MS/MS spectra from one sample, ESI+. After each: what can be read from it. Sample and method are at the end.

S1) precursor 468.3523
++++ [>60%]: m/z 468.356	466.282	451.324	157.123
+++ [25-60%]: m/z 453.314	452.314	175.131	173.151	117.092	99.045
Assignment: Losses from the precursor: NH3 to 451.324. Fragments with one fitting formula: 157.123 C9H17O2+. No confident formula. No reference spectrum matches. It comes off at 5.2 min.

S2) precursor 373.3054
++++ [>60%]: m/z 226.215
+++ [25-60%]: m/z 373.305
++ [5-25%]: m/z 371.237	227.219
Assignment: Tentatively CCCCCCCCCCCC(=O)NCCN(CCO)CCC(=O)OC or a related isomer (C20H40N2O4, [M+H]+). It comes off at 5.3 min.
Ranked candidates for C20H40N2O4 [M+H]+: CCCCCCCCCCCC(=O)NCCN(CCO)CCC(=O)OC: 36%; CCCCCCCCCCCC(=O)NCCN(CCO)CCOC(C)=O (in silico): 4%; CCCCCCCCCCCC(=O)NCCN(CCO)CCCC(=O)O: 4%; something else: 56%
Fragment ions: 373.305 C20H41N2O4+ precursor; 226.215 C14H28NO+ loss of C6H13NO3

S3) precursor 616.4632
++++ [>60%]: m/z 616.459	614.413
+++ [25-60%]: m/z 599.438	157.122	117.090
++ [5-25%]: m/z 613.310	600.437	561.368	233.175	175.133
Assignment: Ion formula C30H66NO11+; adduct and structure open. It comes off at 5.3 min.
Fragment ions: 616.459 C30H66NO11+ precursor; 599.438 C30H63O11+ loss of NH3; 233.175 C12H25O4+; 175.133 C9H19O3+; 157.122 C9H17O2+; 117.090 C6H13O2+

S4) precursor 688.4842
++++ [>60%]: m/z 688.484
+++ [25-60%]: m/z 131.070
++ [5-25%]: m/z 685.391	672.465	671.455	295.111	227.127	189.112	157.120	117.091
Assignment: Best ion formula, uncertain: C33H70NO13+. It comes off at 5.5 min.
Fragment ions: 688.484 C33H70NO13+ precursor; 671.455 C33H67O13+ loss of NH3; 227.127 C12H19O4+; 189.112 C9H17O4+; 131.070 C6H11O3+; 117.091 C6H13O2+

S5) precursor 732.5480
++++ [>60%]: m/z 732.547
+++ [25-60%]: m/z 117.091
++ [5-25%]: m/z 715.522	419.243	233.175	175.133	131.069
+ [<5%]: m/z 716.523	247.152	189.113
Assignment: Likely PPG (12), CC(O)COC(C)COC(C)COC(C)COC(C)COC(C)COC(C)COC(C)COC(C)COC(C)COC(C)COC(C)CO (C36H74O13, [M+NH4]+). It comes off at 5.8 min.
Ranked candidates for C36H74O13 [M+NH4]+: PPG (12), CC(O)COC(C)COC(C)COC(C)COC(C)COC(C)COC(C)COC(C)COC(C)COC(C)COC(C)COC(C)CO: 83%; something else: 17%
Fragment ions: 732.547 C36H78NO13+ precursor; 715.522 C36H75O13+ loss of NH3; 247.152 C12H23O5+; 233.175 C12H25O4+; 189.113 C9H17O4+; 175.133 C9H19O3+; 131.069 C6H11O3+; 117.091 C6H13O2+

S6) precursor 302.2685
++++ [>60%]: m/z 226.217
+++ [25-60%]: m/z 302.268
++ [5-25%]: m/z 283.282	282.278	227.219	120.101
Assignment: Best ion formula, uncertain: C17H36NO3+. A better scan would help confirm this. It comes off at 5.8 min.
Fragment ions: 302.268 C17H36NO3+ precursor; 226.217 C14H28NO+ loss of C3H8O2; 120.101 C5H14NO2+ loss of C12H22O

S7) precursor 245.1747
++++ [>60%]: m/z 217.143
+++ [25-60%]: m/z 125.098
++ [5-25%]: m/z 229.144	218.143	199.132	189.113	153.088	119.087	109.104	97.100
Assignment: Losses from the precursor: C2H4 to 217.143. Fragments with one fitting formula: 97.100 C7H13+. No confident formula. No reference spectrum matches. It comes off at 5.9 min.

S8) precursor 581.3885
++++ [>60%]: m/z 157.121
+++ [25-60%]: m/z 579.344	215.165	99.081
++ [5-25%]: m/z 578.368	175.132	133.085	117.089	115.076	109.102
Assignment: Fragments with one fitting formula: 115.076 C6H11O2+, 109.102 C8H13+. No confident formula. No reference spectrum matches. It comes off at 5.9 min.

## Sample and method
Study organism: Homo sapiens
Instrument: maXis
Preparation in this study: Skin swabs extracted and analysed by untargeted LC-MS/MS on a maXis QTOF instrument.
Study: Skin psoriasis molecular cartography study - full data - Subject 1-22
